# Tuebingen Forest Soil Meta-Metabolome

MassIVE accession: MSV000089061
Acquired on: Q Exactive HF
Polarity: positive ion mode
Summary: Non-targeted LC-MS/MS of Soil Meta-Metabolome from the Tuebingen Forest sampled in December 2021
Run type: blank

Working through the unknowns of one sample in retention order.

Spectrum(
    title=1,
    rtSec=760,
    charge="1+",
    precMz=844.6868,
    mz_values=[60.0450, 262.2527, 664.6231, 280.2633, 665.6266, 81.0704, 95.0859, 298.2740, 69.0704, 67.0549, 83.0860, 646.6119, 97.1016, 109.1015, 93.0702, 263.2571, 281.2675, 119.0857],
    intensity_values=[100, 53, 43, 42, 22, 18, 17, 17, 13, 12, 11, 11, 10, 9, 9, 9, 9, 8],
    ann=["C2H6NO+", "", "", "", "C46H81O2+", "C6H9+", "C7H11+", "", "C5H9+", "C5H7+", "C6H11+", "", "C7H13+", "C8H13+", "C7H9+", "", "", "C9H11+"]
)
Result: A weak lead: HexCer 42:1;O4, C48H93NO10, [M+H]+.

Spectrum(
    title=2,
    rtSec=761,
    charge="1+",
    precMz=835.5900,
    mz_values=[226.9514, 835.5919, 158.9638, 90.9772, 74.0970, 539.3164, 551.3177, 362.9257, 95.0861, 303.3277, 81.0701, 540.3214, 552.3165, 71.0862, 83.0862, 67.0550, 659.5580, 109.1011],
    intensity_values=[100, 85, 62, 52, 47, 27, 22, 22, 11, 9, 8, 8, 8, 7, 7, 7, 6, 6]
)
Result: By mass alone: 109.1011 C8H13+, 95.0861 C7H11+, 83.0862 C6H11+, 81.0701 C6H9+, 74.0970 C4H12N+, 71.0862 C5H11+.

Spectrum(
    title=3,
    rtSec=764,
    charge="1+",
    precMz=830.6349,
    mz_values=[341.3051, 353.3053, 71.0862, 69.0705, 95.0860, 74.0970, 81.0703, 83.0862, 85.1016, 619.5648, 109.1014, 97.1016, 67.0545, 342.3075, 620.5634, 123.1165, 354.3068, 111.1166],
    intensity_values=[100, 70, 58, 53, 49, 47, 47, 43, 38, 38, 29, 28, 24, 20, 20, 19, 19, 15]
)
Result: By mass alone: 109.1014 C8H13+, 97.1016 C7H13+, 95.0860 C7H11+, 85.1016 C6H13+, 83.0862 C6H11+, 81.0703 C6H9+, 74.0970 C4H12N+, 71.0862 C5H11+, 69.0705 C5H9+, 67.0545 C5H7+.
